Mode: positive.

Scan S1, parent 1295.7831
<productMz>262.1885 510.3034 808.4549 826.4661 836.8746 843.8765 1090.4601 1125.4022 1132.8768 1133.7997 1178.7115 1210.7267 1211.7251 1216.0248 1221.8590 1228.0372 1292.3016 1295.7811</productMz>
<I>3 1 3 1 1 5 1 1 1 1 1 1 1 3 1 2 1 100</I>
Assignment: Tentative composition C64H108N10NaO16+. This scan alone may not settle the call. RT = 59 s

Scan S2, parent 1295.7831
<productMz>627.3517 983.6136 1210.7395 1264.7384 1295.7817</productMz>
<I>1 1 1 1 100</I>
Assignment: Likely formula C64H108N10O16 ([M+Na]+, ion C64H108N10NaO16+). This scan alone may not settle the call. (p = 0.70). RT = 63 s.
Structure candidates for C64H108N10O16 [M+Na]+, most likely first: CCC(C)C1C(=O)NC(C)C(=O)N(C)C(CC(C)C)C(=O)NC(Cc2ccc(O)cc2)C(=O)N(C)C(C)C(=O)OC(C)C(N(C)C(=O)C(CC(C)C)N(C)C(=O)C(COC)N(C)C(=O)C(OC(=O)C(C(C)C)N(C)C)C(C)C)C(=O)N(C)C(COC)C(=O)N1C (0.11); CCC(C)C1C(=O)NC(C)C(=O)N(C)C(CC(C)C)C(=O)NC(Cc2ccc(OC)cc2)C(=O)N(C)C(C)C(=O)OC(C)C(NC(=O)C(CC(C)C)N(C)C(=O)C(COC)N(C)C(=O)C(OC(=O)C(C(C)C)N(C)C)C(C)C)C(=O)N(C)C(COC)C(=O)N1C (0.07); something else (0.82)
Peak assignments: 1264.7384 C63H103N9NaO16+ (loss of CH5N); 1295.7817 precursor

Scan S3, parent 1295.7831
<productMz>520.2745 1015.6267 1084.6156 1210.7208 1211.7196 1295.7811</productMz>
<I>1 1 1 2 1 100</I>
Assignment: Tentative composition C64H108N10NaO16+. This scan alone may not settle the call. (p = 0.74). RT = 71 s.
Structure candidates for C64H108N10O16 [M+Na]+, most likely first: CCC(C)C1C(=O)NC(C)C(=O)N(C)C(CC(C)C)C(=O)NC(Cc2ccc(O)cc2)C(=O)N(C)C(C)C(=O)OC(C)C(N(C)C(=O)C(CC(C)C)N(C)C(=O)C(COC)N(C)C(=O)C(OC(=O)C(C(C)C)N(C)C)C(C)C)C(=O)N(C)C(COC)C(=O)N1C (0.11); CCC(C)C1C(=O)NC(C)C(=O)N(C)C(CC(C)C)C(=O)NC(Cc2ccc(OC)cc2)C(=O)N(C)C(C)C(=O)OC(C)C(NC(=O)C(CC(C)C)N(C)C(=O)C(COC)N(C)C(=O)C(OC(=O)C(C(C)C)N(C)C)C(C)C)C(=O)N(C)C(COC)C(=O)N1C (0.07); something else (0.82)

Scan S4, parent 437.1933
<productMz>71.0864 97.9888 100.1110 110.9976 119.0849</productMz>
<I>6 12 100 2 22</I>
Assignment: Tentative composition C24H30NaO6+. This scan alone may not settle the call. Some main peaks are unassigned, so the spectrum may be mixed. RT = 74 s

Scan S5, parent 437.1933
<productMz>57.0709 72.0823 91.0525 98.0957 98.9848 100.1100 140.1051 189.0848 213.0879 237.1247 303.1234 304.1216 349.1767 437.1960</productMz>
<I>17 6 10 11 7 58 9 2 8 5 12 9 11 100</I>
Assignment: Tentative composition C24H30NaO6+. This scan alone may not settle the call. RT = 76 s

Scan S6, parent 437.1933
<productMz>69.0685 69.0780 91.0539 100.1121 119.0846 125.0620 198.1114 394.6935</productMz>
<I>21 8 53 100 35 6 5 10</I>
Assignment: Tentative composition C24H30NaO6+. This scan alone may not settle the call. Some main peaks are unassigned, so the spectrum may be mixed. RT = 76 s

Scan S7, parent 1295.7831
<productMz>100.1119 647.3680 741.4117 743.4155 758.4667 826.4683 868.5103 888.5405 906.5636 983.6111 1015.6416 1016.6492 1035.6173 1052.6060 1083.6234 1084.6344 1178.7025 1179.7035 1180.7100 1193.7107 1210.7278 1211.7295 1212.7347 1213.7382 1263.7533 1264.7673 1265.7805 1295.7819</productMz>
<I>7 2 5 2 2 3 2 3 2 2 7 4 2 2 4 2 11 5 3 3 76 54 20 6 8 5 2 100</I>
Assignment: Likely formula C64H108N10O16 ([M+Na]+, ion C64H108N10NaO16+). (p = 0.73). RT = 77 s.
Structure candidates for C64H108N10O16 [M+Na]+, most likely first: CCC(C)C1C(=O)NC(C)C(=O)N(C)C(CC(C)C)C(=O)NC(Cc2ccc(O)cc2)C(=O)N(C)C(C)C(=O)OC(C)C(N(C)C(=O)C(CC(C)C)N(C)C(=O)C(COC)N(C)C(=O)C(OC(=O)C(C(C)C)N(C)C)C(C)C)C(=O)N(C)C(COC)C(=O)N1C (0.17); CCC(C)C1C(=O)NC(C)C(=O)N(C)C(CC(C)C)C(=O)NC(Cc2ccc(OC)cc2)C(=O)N(C)C(C)C(=O)OC(C)C(NC(=O)C(CC(C)C)N(C)C(=O)C(COC)N(C)C(=O)C(OC(=O)C(C(C)C)N(C)C)C(C)C)C(=O)N(C)C(COC)C(=O)N1C (0.12); something else (0.71)
Peak assignments: 100.1119 C6H14N+; 1263.7533 C63H104N10NaO15+ (loss of CH4O); 1295.7819 precursor

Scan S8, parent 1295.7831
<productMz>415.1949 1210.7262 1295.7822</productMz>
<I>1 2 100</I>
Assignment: Likely formula C64H108N10O16 ([M+Na]+, ion C64H108N10NaO16+). This scan alone may not settle the call. (p = 0.70). RT = 80 s.
Structure candidates for C64H108N10O16 [M+Na]+, most likely first: CCC(C)C1C(=O)NC(C)C(=O)N(C)C(CC(C)C)C(=O)NC(Cc2ccc(O)cc2)C(=O)N(C)C(C)C(=O)OC(C)C(N(C)C(=O)C(CC(C)C)N(C)C(=O)C(COC)N(C)C(=O)C(OC(=O)C(C(C)C)N(C)C)C(C)C)C(=O)N(C)C(COC)C(=O)N1C (0.11); CCC(C)C1C(=O)NC(C)C(=O)N(C)C(CC(C)C)C(=O)NC(Cc2ccc(OC)cc2)C(=O)N(C)C(C)C(=O)OC(C)C(NC(=O)C(CC(C)C)N(C)C(=O)C(COC)N(C)C(=O)C(OC(=O)C(C(C)C)N(C)C)C(C)C)C(=O)N(C)C(COC)C(=O)N1C (0.07); something else (0.82)

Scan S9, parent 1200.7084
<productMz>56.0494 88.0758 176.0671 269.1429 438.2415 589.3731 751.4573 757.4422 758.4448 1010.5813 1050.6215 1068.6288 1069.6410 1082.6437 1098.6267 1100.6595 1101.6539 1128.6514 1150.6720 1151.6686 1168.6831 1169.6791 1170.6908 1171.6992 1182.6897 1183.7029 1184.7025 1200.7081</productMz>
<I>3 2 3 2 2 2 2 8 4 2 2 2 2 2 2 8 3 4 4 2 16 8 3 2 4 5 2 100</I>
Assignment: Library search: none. No formula scored well. Losses from the precursor: CH4O to 1168.6831. Small ions: 88.0758 C4H10NO+, 56.0494 C3H6N+. RT = 104 s

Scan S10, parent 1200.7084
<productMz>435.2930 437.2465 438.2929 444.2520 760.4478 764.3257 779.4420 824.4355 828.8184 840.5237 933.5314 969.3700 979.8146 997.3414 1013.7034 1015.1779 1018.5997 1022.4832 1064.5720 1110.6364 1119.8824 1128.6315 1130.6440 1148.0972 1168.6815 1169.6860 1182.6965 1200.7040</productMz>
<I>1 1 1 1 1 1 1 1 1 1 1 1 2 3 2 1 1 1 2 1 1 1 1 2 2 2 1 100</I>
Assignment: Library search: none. No formula scored well. Losses from the precursor: H2O to 1182.6965, CH4O to 1168.6815. RT = 109 s

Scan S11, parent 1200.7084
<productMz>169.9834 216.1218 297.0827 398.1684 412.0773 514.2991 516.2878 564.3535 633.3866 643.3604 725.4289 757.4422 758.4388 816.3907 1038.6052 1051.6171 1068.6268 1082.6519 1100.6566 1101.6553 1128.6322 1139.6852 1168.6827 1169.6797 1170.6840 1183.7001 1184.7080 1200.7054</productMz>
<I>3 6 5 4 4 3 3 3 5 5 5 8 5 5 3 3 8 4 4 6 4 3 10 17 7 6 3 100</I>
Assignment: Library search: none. No formula scored well. Losses from the precursor: CH4O to 1168.6827. RT = 111 s

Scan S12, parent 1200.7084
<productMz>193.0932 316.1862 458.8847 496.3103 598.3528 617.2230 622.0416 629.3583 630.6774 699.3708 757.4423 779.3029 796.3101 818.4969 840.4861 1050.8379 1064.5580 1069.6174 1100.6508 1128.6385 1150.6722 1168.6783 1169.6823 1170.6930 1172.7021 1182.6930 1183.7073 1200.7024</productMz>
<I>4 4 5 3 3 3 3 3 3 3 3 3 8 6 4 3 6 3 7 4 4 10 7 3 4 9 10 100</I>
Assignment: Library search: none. No formula scored well. Losses from the precursor: H2O to 1182.6930, CH2O to 1170.6930, CH4O to 1168.6783. RT = 112 s

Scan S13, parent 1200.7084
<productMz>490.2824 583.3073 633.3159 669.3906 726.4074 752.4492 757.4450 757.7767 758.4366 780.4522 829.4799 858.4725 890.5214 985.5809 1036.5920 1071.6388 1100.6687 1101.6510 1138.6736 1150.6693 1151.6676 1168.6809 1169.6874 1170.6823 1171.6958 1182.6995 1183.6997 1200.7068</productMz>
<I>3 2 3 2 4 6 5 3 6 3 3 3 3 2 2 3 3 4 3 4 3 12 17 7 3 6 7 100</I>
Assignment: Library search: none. No formula scored well. Losses from the precursor: H2O to 1182.6995, CH4O to 1168.6809. RT = 137 s

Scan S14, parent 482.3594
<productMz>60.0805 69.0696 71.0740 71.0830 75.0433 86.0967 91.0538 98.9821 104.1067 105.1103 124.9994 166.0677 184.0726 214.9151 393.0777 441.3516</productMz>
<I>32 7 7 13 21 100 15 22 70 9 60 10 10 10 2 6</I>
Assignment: Likely formula C24H52NO6P ([M+H]+, ion C24H53NO6P+). Likely class: Glycerophospholipids. (p = 0.79). RT = 169 s.
Peak assignments: 60.0805 C3H10N+; 69.0696 C5H9+; 75.0433 C3H7O2+; 86.0967 C5H12N+; 91.0538 C7H7+; 104.1067 C5H14NO+; 124.9994 C2H6O4P+; 184.0726 C5H15NO4P+

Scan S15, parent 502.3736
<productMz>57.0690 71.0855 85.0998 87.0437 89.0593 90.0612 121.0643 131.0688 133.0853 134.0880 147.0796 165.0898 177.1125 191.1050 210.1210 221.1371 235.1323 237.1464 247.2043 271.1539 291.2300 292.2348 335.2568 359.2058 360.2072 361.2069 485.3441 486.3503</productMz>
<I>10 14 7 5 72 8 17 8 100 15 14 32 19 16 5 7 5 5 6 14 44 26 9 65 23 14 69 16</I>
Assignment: Tentative composition C27H52NO7+. This scan alone may not settle the call. (p = 0.88). RT = 263 s.
Structure candidates for C27H48O7 [M+NH4]+, most likely first: CCCCCCCCCc1ccc(OCCOCCOCCOCCOCCOCCO)cc1 (0.41); CCCCCCCCCc1ccccc1OCCOCCOCCOCCOCCOCCO (0.04); something else (0.55)
Peak assignments: 57.0690 C4H9+; 71.0855 C5H11+; 87.0437 C4H7O2+; 121.0643 C8H9O+; 147.0796 C10H11O+; 235.1323 C14H19O3+; 247.2043 C17H27O+; 271.1539 C14H23O5+; 359.2058 C18H31O7+

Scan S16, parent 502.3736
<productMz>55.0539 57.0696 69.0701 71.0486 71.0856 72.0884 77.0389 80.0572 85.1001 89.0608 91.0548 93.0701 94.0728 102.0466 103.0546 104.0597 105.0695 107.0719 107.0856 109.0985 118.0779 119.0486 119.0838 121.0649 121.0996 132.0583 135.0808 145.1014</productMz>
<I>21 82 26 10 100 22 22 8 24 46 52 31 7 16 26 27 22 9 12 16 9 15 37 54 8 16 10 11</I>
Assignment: Tentative composition C27H52NO7+. This scan alone may not settle the call. (p = 0.82). RT = 264 s.
Structure candidates for C27H48O7 [M+NH4]+, most likely first: CCCCCCCCCc1ccc(OCCOCCOCCOCCOCCOCCO)cc1 (0.27); CCCCCCCCCc1ccccc1OCCOCCOCCOCCOCCOCCO (0.14); CCCCCCC(C)(C)c1ccc(OCCOCCOCCOCCOCCOCCO)cc1 (0.03); something else (0.56)
Peak assignments: 55.0539 C4H7+; 57.0696 C4H9+; 69.0701 C5H9+; 71.0486 C4H7O+; 71.0856 C5H11+; 77.0389 C6H5+; 91.0548 C7H7+; 93.0701 C7H9+; 102.0466 C8H6+•; 103.0546 C8H7+; 105.0695 C8H9+; 107.0856 C8H11+; 119.0486 C8H7O+; 121.0649 C8H9O+; 135.0808 C9H11O+; 145.1014 C11H13+

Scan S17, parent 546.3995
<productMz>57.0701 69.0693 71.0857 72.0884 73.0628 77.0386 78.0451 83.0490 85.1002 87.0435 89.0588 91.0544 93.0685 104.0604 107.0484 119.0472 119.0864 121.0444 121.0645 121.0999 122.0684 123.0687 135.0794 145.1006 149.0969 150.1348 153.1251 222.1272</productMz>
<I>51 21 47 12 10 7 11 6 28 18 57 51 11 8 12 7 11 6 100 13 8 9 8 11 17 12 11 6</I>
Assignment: [M+NH4]+ of C29H52O8; a weak lead is CCCCCCCCCc1ccc(OCCOCCOCCOCCOCCOCCOCCO)cc1 or something close to it. This scan alone may not settle the call. (p = 0.51). RT = 266 s.
Structure candidates for C29H52O8 [M+NH4]+, most likely first: CCCCCCCCCc1ccc(OCCOCCOCCOCCOCCOCCOCCO)cc1 (0.18); CCCCCCC(C)(C)c1ccc(OCCOCCOCCOCCOCCOCCOCCO)cc1 (0.05); something else (0.77)
Peak assignments: 57.0701 C4H9+; 69.0693 C5H9+; 71.0857 C5H11+; 77.0386 C6H5+; 83.0490 C5H7O+; 85.1002 C6H13+; 87.0435 C4H7O2+; 91.0544 C7H7+; 107.0484 C7H7O+; 119.0864 C9H11+; 121.0645 C8H9O+; 135.0794 C9H11O+; 145.1006 C11H13+; 149.0969 C10H13O+; 222.1272 C16H16N+

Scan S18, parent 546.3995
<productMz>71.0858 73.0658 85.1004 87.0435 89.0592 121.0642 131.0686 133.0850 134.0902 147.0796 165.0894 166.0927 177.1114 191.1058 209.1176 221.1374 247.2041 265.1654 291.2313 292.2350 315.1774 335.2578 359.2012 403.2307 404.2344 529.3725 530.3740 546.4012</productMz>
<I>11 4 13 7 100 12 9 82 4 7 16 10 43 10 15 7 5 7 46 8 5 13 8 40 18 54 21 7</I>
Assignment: [M+NH4]+ of C29H52O8; a weak lead is CCCCCCCCCc1ccc(OCCOCCOCCOCCOCCOCCOCCO)cc1 or something close to it. Likely class: Benzene and substituted derivatives. (p = 0.52). RT = 267 s.
Structure candidates for C29H52O8 [M+NH4]+, most likely first: CCCCCCCCCc1ccc(OCCOCCOCCOCCOCCOCCOCCO)cc1 (0.22); CCCCCCC(C)(C)c1ccc(OCCOCCOCCOCCOCCOCCOCCO)cc1 (0.18); something else (0.60)
Peak assignments: 71.0858 C5H11+; 85.1004 C6H13+; 87.0435 C4H7O2+; 121.0642 C8H9O+; 147.0796 C10H11O+; 191.1058 C12H15O2+; 209.1176 C12H17O3+; 247.2041 C17H27O+; 265.1654 C12H25O6+; 291.2313 C19H31O2+; 403.2307 C20H35O8+; 529.3725 C29H53O8+ (loss of NH3); 546.4012 precursor

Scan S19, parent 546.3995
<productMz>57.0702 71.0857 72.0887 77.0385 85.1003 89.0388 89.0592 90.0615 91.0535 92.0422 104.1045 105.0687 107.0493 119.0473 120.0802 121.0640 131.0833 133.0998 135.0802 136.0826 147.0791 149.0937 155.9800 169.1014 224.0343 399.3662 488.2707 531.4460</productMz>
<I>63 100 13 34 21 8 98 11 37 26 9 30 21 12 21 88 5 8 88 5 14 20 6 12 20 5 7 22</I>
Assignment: Composition C29H56NO8+; not identified further. This scan alone may not settle the call. (p = 0.97). RT = 270 s.
Peak assignments: 57.0702 C4H9+; 71.0857 C5H11+; 77.0385 C6H5+; 85.1003 C6H13+; 89.0388 C7H5+; 91.0535 C7H7+; 107.0493 C7H7O+; 121.0640 C8H9O+; 135.0802 C9H11O+; 169.1014 C13H13+

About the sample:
Source: Tunicata
MS platform: 6545 Q-TOF LC/MS
Preparation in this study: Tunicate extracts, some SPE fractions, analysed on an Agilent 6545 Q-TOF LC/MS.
Material: tunicate
Method: Agilent 6545 Q-TOF LC/MS
Study: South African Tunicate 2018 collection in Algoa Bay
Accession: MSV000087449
